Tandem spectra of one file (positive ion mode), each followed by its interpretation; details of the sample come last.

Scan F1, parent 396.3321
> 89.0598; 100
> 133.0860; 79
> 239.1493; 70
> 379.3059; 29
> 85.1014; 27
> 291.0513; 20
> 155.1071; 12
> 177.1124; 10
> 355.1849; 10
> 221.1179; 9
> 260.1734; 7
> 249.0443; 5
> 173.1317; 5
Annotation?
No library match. No confident formula. By mass alone: 155.1071 C9H15O2+, 133.0860 C6H13O3+, 89.0598 C4H9O2+, 85.1014 C6H13+. Commonly read as 133.0860 (polyethylene glycol unit), 89.0598 (polyethylene glycol unit), though other structures fit. Retention 10.4 min.

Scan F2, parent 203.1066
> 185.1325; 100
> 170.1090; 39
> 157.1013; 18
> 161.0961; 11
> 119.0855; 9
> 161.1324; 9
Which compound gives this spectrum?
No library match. No confident formula. By mass alone: 119.0855 C9H11+. Retention 10.4 min.

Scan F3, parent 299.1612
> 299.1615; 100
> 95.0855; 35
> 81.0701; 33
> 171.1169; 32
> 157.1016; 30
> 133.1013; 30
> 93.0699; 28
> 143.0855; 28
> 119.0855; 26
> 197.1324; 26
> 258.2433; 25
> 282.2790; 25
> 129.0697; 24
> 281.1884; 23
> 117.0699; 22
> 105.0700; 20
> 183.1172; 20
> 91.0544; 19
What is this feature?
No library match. No confident formula. By mass alone: 171.1169 C13H15+, 143.0855 C11H11+, 133.1013 C10H13+, 129.0697 C10H9+, 119.0855 C9H11+, 117.0699 C9H9+, 105.0700 C8H9+, 95.0855 C7H11+, 93.0699 C7H9+, 91.0544 C7H7+, 81.0701 C6H9+. Commonly read as 91.0544 (benzyl or tropylium), though other structures fit. Retention 10.4 min.

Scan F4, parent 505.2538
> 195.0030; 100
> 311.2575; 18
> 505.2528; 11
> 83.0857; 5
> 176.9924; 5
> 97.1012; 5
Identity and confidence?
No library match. No confident formula. By mass alone: 83.0857 C6H11+. Retention 10.4 min.

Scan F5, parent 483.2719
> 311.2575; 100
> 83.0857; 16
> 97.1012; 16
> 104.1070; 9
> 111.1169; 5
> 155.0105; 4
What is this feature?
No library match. No confident formula. By mass alone: 111.1169 C8H15+, 104.1070 C5H14NO+, 97.1012 C7H13+, 83.0857 C6H11+. Retention 10.4 min.

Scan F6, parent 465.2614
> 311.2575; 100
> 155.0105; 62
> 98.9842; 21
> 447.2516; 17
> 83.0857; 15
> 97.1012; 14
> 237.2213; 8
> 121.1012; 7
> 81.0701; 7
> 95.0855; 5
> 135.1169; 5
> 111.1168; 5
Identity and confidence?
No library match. No confident formula. By mass alone: 121.1012 C9H13+, 97.1012 C7H13+, 95.0855 C7H11+, 83.0857 C6H11+, 81.0701 C6H9+. Retention 10.4 min.

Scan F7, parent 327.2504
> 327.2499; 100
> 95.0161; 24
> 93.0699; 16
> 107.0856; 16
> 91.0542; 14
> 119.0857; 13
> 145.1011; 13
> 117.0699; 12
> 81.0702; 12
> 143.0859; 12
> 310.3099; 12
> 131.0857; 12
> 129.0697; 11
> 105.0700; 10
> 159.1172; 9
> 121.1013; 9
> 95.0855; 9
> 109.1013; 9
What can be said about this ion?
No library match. No confident formula. By mass alone: 121.1013 C9H13+, 119.0857 C9H11+, 117.0699 C9H9+, 109.1013 C8H13+, 107.0856 C8H11+, 105.0700 C8H9+, 95.0855 C7H11+, 93.0699 C7H9+, 91.0542 C7H7+, 81.0702 C6H9+. Commonly read as 91.0542 (benzyl or tropylium), though other structures fit. Retention 10.4 min.

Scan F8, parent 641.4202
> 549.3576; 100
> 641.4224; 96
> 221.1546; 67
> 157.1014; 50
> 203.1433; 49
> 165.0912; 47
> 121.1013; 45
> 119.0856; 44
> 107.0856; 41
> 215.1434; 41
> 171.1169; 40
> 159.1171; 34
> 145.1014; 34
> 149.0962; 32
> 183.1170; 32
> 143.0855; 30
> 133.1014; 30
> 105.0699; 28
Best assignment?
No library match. No confident formula. By mass alone: 171.1169 C13H15+, 159.1171 C12H15+, 149.0962 C10H13O+, 143.0855 C11H11+, 133.1014 C10H13+, 121.1013 C9H13+, 119.0856 C9H11+, 107.0856 C8H11+, 105.0699 C8H9+. Retention 10.4 min.

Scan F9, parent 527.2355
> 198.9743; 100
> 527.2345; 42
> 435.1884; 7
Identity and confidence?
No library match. No confident formula. Retention 10.4 min.

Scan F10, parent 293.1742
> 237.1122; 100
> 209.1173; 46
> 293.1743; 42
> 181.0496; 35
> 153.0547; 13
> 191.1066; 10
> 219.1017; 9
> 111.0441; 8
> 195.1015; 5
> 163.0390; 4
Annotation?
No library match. No confident formula. By mass alone: 153.0547 C8H9O3+, 111.0441 C6H7O2+. Retention 10.4 min.

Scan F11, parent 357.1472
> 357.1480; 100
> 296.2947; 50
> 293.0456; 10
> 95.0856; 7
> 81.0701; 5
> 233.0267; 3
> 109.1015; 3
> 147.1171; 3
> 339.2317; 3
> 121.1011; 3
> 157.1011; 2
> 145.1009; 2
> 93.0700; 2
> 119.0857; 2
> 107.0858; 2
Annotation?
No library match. No confident formula. By mass alone: 147.1171 C11H15+, 121.1011 C9H13+, 109.1015 C8H13+, 95.0856 C7H11+, 81.0701 C6H9+. Retention 10.5 min.

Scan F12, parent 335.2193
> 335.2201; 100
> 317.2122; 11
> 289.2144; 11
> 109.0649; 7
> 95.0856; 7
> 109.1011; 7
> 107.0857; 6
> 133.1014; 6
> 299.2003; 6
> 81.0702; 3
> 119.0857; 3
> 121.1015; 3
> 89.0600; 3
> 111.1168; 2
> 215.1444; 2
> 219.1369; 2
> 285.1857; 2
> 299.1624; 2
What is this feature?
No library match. No confident formula. By mass alone: 133.1014 C10H13+, 121.1015 C9H13+, 119.0857 C9H11+, 111.1168 C8H15+, 109.1011 C8H13+, 109.0649 C7H9O+, 107.0857 C8H11+, 95.0856 C7H11+, 89.0600 C4H9O2+, 81.0702 C6H9+. Commonly read as 89.0600 (polyethylene glycol unit), though other structures fit. Retention 10.5 min.

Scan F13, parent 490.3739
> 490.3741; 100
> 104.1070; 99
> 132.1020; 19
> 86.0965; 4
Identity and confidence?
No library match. No confident formula. By mass alone: 132.1020 C6H14NO2+, 104.1070 C5H14NO+. Commonly read as 104.1070 (choline), though other structures fit. Retention 10.5 min.

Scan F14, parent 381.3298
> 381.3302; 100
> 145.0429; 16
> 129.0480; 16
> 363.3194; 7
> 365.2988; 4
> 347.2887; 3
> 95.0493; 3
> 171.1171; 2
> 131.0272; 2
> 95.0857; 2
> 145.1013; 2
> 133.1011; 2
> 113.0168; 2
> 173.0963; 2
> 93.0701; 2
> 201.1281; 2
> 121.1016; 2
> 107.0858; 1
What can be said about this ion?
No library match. No confident formula. By mass alone: 171.1171 C13H15+, 133.1011 C10H13+, 121.1016 C9H13+, 107.0858 C8H11+, 95.0857 C7H11+, 95.0493 C6H7O+, 93.0701 C7H9+. Retention 10.5 min.

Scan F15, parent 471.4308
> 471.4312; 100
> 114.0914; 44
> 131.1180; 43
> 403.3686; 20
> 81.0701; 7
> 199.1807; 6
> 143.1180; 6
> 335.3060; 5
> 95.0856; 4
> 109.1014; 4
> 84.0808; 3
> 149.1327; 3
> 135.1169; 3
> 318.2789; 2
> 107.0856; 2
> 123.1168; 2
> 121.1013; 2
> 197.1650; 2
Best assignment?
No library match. No confident formula. By mass alone: 149.1327 C11H17+, 143.1180 C7H15N2O+, 135.1169 C10H15+, 131.1180 C6H15N2O+, 123.1168 C9H15+, 121.1013 C9H13+, 114.0914 C6H12NO+, 109.1014 C8H13+, 107.0856 C8H11+, 95.0856 C7H11+, 84.0808 C5H10N+, 81.0701 C6H9+. Retention 10.5 min.

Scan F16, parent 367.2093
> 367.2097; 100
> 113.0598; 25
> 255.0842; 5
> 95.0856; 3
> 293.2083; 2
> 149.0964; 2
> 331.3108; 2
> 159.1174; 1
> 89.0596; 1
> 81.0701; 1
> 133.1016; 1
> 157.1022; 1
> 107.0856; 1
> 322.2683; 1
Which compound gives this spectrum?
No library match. No confident formula. By mass alone: 159.1174 C12H15+, 149.0964 C10H13O+, 113.0598 C6H9O2+, 95.0856 C7H11+. Retention 10.5 min.

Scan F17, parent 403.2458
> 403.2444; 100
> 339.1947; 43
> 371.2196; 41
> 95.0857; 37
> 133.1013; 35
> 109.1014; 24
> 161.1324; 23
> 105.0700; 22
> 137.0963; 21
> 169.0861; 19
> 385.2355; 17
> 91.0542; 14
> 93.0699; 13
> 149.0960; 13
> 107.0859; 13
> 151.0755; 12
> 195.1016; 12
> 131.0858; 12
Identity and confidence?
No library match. No confident formula. By mass alone: 161.1324 C12H17+, 149.0960 C10H13O+, 137.0963 C9H13O+, 133.1013 C10H13+, 131.0858 C10H11+, 109.1014 C8H13+, 107.0859 C8H11+, 105.0700 C8H9+, 95.0857 C7H11+, 93.0699 C7H9+, 91.0542 C7H7+. Commonly read as 91.0542 (benzyl or tropylium), though other structures fit. Retention 10.5 min.

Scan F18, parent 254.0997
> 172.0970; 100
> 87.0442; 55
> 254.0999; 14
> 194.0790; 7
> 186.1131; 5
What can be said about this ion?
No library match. No confident formula. By mass alone: 172.0970 C8H14NO3+, 87.0442 C4H7O2+. Retention 10.6 min.

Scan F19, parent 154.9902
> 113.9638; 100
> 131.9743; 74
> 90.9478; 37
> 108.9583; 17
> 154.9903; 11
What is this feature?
Reads as iron adduct ion (FeC4H7N2O+). Retention 10.6 min.

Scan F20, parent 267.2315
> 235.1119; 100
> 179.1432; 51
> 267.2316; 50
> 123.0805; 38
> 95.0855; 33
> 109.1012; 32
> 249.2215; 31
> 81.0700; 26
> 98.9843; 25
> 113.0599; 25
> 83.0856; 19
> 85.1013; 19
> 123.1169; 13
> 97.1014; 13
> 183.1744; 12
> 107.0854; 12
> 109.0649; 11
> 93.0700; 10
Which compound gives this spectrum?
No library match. No confident formula. By mass alone: 123.1169 C9H15+, 123.0805 C8H11O+, 113.0599 C6H9O2+, 109.1012 C8H13+, 109.0649 C7H9O+, 107.0854 C8H11+, 97.1014 C7H13+, 95.0855 C7H11+, 93.0700 C7H9+, 85.1013 C6H13+, 83.0856 C6H11+, 81.0700 C6H9+. Retention 10.6 min.

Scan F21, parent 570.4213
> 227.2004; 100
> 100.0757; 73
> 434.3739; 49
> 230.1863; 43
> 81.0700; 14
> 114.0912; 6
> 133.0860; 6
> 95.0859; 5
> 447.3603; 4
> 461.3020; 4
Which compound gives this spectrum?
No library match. No confident formula. By mass alone: 133.0860 C6H13O3+, 114.0912 C6H12NO+, 100.0757 C5H10NO+, 95.0859 C7H11+, 81.0700 C6H9+. Retention 10.6 min.

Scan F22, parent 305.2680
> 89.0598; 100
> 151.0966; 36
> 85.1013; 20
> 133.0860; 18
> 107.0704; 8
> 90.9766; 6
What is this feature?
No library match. No confident formula. By mass alone: 151.0966 C6H15O4+, 133.0860 C6H13O3+, 107.0704 C4H11O3+, 89.0598 C4H9O2+, 85.1013 C6H13+. Commonly read as 133.0860 (polyethylene glycol unit), 89.0598 (polyethylene glycol unit), though other structures fit. Retention 10.7 min.

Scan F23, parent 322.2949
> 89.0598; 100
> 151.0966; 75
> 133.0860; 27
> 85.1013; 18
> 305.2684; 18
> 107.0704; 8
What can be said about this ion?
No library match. No confident formula. By mass alone: 151.0966 C6H15O4+, 107.0704 C4H11O3+, 89.0598 C4H9O2+, 85.1013 C6H13+. Commonly read as 89.0598 (polyethylene glycol unit), though other structures fit. Retention 10.7 min.

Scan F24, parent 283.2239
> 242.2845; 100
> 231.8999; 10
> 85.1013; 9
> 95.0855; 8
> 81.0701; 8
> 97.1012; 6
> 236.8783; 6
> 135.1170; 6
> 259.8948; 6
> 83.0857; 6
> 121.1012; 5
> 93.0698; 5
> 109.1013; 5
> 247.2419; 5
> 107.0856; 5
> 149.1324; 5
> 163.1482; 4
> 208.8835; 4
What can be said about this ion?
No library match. No confident formula. By mass alone: 85.1013 C6H13+, 83.0857 C6H11+, 81.0701 C6H9+. Retention 10.7 min.

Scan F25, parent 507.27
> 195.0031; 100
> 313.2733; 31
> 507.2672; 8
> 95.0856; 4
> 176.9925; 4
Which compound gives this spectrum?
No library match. No confident formula. Retention 10.7 min.

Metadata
Source given for the study: environmental samples
Mass spectrometer: Q Exactive
Method: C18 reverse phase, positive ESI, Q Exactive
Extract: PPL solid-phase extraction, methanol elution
Material: seawater dissolved organic matter
Dataset: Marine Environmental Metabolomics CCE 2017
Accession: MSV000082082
